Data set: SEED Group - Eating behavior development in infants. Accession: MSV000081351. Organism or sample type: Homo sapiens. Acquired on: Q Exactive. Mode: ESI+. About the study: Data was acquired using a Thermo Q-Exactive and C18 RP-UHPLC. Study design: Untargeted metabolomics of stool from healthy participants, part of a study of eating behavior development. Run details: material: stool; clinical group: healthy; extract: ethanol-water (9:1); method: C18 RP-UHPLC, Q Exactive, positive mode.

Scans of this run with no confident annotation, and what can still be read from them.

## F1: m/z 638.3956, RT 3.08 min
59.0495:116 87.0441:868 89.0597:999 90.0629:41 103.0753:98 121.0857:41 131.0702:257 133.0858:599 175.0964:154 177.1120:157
C27H60NO15+; most likely C27H56O15 as [M+NH4]+. No structure assigned. Estimated probability 0.72.

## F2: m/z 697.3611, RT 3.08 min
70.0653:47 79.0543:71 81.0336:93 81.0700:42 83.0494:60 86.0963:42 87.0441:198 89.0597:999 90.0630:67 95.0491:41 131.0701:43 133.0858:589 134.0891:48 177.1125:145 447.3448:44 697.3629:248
Best ion formula, uncertain: C32H57O16+. A better scan would help confirm this. Estimated probability 0.68.

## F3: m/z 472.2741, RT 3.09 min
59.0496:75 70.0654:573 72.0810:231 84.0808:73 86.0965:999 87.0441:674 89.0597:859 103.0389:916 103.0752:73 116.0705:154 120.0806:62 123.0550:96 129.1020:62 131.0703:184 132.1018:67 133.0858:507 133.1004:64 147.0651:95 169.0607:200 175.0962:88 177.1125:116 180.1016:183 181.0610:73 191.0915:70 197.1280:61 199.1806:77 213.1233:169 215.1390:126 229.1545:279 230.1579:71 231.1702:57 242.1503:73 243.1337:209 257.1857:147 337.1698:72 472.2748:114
Best ion formula, uncertain: C20H42NO11+. Estimated probability 0.76.

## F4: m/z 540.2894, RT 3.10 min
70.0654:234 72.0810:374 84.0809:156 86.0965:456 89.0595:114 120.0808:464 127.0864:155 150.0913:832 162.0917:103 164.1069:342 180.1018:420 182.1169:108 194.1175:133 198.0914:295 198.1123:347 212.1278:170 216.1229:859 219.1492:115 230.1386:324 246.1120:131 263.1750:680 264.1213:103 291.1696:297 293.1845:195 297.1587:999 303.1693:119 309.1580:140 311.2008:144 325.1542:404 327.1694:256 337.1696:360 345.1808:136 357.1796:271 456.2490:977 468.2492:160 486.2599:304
Mass differences fit 3 H2O to 486.2599. Low-mass fragments fit 120.0808 C8H10N+, 86.0965 C5H12N+, 72.0810 C4H10N+. Possible markers: 120.0808 (phenylalanine immonium), 86.0965 (leucine or isoleucine immonium).

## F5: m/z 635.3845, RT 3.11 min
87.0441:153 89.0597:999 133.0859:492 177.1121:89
Likely HO-PEG14-OH, OCCOCCOCCOCCOCCOCCOCCOCCOCCOCCOCCOCCOCCOCCO (C28H58O15, [M+H]+). Class: Organooxygen compounds. Estimated probability 0.83.
Ranked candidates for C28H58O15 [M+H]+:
HO-PEG14-OH, OCCOCCOCCOCCOCCOCCOCCOCCOCCOCCOCCOCCOCCOCCO: 0.83
not listed: 0.17

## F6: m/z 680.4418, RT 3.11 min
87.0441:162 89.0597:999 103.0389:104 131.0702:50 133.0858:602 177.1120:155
C30H66NO15+; most likely C30H62O15 as [M+NH4]+. No structure assigned. Class: Organooxygen compounds. Estimated probability 0.87.
Ranked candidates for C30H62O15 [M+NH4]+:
CCOCCOCCOCCOCCOCCOCCOCCOCCOCCOCCOCCOCCOCCOCCO: 0.43
OCCOCCOCCOCCOCCOCCOCCCCOCCOCCOCCOCCOCCOCCOCCO: 0.17
not listed: 0.40

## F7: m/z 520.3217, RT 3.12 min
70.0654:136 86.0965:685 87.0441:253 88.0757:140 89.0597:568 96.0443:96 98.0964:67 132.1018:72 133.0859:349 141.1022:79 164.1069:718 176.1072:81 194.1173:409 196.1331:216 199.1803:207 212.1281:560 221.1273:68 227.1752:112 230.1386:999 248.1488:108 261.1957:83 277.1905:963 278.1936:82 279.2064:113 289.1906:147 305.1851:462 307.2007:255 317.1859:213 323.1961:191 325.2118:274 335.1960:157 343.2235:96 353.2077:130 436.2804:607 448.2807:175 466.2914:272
Mass differences fit 3 H2O to 466.2914. Low-mass fragments fit 89.0597 C4H9O2+, 87.0441 C4H7O2+, 86.0965 C5H12N+. Possible markers: 89.0597 (polyethylene glycol unit), 86.0965 (leucine or isoleucine immonium).

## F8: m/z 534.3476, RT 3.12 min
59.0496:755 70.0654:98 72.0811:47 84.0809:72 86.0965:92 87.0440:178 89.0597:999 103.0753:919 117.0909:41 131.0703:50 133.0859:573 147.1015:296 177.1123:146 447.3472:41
Likely COCCOCCOCCOCCOCCOCCOCCOCCOCCOCCOCCO (C23H48O12, [M+NH4]+). Class: Organooxygen compounds. Estimated probability 0.72.
Ranked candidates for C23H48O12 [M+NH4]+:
COCCOCCOCCOCCOCCOCCOCCOCCOCCOCCOCCO: 0.72
not listed: 0.28

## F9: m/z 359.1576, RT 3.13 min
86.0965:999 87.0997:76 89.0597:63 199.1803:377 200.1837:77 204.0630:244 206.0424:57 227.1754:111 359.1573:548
C17H24N2NaO5+; most likely C17H24N2O5 as [M+Na]+. No structure assigned. Estimated probability 0.78.

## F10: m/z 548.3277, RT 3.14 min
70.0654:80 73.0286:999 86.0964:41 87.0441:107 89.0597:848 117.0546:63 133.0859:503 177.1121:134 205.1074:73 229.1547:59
C23H50NO13+; most likely C23H46O13 as [M+NH4]+. No structure assigned. Class: Carboxylic acids and derivatives. Estimated probability 0.87.
Ranked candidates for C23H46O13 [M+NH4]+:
O=COCCOCCOCCOCCOCCOCCOCCOCCOCCOCCOCCO (in silico): 0.20
not listed: 0.80

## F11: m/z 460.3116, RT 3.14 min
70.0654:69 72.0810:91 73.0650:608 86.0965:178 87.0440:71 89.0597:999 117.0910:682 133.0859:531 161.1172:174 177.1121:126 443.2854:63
Likely PEG-10EO, CCOCCOCCOCCOCCOCCOCCOCCOCCOCCO (C20H42O10, [M+NH4]+). Class: Organooxygen compounds. Estimated probability 0.73.
Ranked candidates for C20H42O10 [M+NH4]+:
PEG-10EO, CCOCCOCCOCCOCCOCCOCCOCCOCCOCCO: 0.73
not listed: 0.27

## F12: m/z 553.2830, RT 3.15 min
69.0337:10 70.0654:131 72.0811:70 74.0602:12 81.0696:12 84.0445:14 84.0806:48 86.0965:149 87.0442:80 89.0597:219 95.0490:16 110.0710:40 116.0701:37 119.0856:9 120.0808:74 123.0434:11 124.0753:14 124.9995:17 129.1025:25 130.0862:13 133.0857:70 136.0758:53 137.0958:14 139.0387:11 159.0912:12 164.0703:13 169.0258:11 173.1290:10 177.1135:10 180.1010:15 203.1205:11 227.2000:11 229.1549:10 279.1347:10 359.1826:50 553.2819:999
Low-mass fragments fit 89.0597 C4H9O2+, 86.0965 C5H12N+, 70.0654 C4H8N+. Possible markers: 89.0597 (polyethylene glycol unit), 86.0965 (leucine or isoleucine immonium), 70.0654 (proline immonium).

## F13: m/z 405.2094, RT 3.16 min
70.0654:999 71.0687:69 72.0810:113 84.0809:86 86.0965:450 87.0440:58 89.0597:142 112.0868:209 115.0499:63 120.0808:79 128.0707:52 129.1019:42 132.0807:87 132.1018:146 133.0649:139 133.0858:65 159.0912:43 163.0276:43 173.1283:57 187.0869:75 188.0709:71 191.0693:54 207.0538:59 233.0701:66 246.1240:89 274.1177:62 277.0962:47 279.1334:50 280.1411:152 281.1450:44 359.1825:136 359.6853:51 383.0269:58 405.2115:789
Low-mass fragments fit 89.0597 C4H9O2+, 86.0965 C5H12N+, 70.0654 C4H8N+. Possible markers: 86.0965 (leucine or isoleucine immonium), 70.0654 (proline immonium).

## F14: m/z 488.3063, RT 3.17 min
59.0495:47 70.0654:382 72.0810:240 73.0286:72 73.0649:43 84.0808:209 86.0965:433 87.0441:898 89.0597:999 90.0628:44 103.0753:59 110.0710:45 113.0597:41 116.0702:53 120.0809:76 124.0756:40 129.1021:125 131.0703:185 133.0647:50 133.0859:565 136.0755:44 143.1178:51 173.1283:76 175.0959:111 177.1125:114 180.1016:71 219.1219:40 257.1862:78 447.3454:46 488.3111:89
Best ion formula, uncertain: C21H46NO11+. Estimated probability 0.58.

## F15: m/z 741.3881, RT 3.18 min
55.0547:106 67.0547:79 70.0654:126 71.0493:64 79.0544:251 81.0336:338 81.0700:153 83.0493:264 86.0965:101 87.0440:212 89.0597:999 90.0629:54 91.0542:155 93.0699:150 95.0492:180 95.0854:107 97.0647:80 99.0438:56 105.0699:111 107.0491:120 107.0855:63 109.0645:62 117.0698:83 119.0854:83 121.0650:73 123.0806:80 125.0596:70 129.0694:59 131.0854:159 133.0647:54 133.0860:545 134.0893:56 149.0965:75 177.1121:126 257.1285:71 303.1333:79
Low-mass fragments fit 89.0597 C4H9O2+, 83.0493 C5H7O+, 81.0336 C5H5O+. Possible markers: 89.0597 (polyethylene glycol unit).

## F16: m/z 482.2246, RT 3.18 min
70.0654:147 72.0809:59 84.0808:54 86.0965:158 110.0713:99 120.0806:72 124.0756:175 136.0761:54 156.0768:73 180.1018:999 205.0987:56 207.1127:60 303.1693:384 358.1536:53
Best ion formula, uncertain: C24H33N3NaO6+. Another ion of the same compound would help confirm this. Estimated probability 0.63.
